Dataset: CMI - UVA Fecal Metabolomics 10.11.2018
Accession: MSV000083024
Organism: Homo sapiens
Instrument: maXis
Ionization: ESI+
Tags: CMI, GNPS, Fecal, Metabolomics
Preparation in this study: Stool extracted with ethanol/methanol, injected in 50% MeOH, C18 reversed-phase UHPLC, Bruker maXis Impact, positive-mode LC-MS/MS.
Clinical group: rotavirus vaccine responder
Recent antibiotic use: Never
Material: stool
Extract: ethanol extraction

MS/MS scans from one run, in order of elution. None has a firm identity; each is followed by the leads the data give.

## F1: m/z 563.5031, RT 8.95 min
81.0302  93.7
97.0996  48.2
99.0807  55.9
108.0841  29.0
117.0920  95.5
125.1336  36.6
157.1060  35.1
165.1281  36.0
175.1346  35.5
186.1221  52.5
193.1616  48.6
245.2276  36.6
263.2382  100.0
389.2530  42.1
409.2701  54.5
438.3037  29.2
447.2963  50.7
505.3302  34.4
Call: Ion formula probably C34H68NaO4+. Some main peaks are unassigned, so the spectrum may be mixed.

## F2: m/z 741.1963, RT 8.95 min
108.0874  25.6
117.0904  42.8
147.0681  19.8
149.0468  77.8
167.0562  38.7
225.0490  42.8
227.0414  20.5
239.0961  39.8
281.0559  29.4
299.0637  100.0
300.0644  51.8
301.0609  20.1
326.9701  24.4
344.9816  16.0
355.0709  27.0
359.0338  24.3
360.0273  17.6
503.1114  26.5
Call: Reads as siloxane background ion.

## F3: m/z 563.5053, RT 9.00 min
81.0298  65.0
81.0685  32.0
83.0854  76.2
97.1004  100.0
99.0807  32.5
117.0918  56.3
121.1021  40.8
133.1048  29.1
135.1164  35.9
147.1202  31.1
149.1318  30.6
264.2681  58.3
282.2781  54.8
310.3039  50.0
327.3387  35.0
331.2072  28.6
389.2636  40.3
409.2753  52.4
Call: Ion formula probably C36H67O4+. Some main peaks are unassigned, so the spectrum may be mixed.

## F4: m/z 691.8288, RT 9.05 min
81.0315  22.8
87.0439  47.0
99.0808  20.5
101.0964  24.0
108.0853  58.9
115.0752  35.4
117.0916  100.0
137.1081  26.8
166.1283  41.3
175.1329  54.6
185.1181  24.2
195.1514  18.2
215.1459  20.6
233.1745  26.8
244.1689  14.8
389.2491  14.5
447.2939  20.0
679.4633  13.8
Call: By mass alone: 137.1081 C8H13N2+, 117.0916 C6H13O2+, 101.0964 C6H13O+, 99.0808 C6H11O+, 87.0439 C4H7O2+. Formula: undetermined. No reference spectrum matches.

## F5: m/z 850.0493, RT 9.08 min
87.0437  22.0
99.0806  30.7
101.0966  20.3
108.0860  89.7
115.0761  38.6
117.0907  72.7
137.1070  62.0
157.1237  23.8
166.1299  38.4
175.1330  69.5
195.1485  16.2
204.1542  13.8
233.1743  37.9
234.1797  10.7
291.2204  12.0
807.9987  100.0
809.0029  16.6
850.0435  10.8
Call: By mass alone: 115.0761 C6H11O2+, 101.0966 C6H13O+, 99.0806 C6H11O+, 87.0437 C4H7O2+. Formula: undetermined. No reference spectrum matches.

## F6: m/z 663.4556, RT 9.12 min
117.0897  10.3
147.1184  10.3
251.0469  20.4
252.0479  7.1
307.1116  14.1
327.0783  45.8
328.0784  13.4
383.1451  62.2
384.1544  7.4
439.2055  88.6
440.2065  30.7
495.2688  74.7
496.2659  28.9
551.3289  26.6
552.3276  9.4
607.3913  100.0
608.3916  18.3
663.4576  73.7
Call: Likely Tris(2,4-di-tert-butylphenyl)phosphate, CC(C)(C)c1ccc(OP(=O)(Oc2ccc(C(C)(C)C)cc2C(C)(C)C)Oc2ccc(C(C)(C)C)cc2C(C)(C)C)c(C(C)(C)C)c1 (C42H63O4P, [M+H]+). Likely class: Organic phosphoric acids and derivatives.
Annotated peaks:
  251.0469 = C12H12O4P+
  307.1116 = C23H15O+
  327.0783 = C18H16O4P+
  439.2055 = C26H32O4P+
  495.2688 = C30H40O4P+
  551.3289 = C34H48O4P+
  607.3913 = C38H56O4P+ (C4H8 lost)
  663.4576 = C42H64O4P+ (precursor)
Possible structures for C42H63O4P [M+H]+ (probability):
  Tris(2,4-di-tert-butylphenyl)phosphate, CC(C)(C)c1ccc(OP(=O)(Oc2ccc(C(C)(C)C)cc2C(C)(C)C)Oc2ccc(C(C)(C)C)cc2C(C)(C)C)c(C(C)(C)C)c1: 78%
  not listed: 22%

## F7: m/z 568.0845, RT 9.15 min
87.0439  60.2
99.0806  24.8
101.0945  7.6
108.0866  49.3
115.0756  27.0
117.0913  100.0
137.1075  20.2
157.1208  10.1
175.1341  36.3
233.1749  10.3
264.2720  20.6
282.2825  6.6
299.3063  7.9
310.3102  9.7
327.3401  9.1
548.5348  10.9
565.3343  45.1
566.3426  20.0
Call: By mass alone: 137.1075 C8H13N2+, 117.0913 C6H13O2+, 115.0756 C6H11O2+, 99.0806 C6H11O+, 87.0439 C4H7O2+. Formula: undetermined. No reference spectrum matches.

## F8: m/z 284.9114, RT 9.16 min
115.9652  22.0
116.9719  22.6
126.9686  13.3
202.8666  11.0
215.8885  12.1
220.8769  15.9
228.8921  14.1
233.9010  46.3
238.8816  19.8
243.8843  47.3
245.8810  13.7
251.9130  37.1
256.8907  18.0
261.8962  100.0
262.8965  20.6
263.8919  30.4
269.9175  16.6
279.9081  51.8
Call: Reads as inorganic or metal-containing ion.
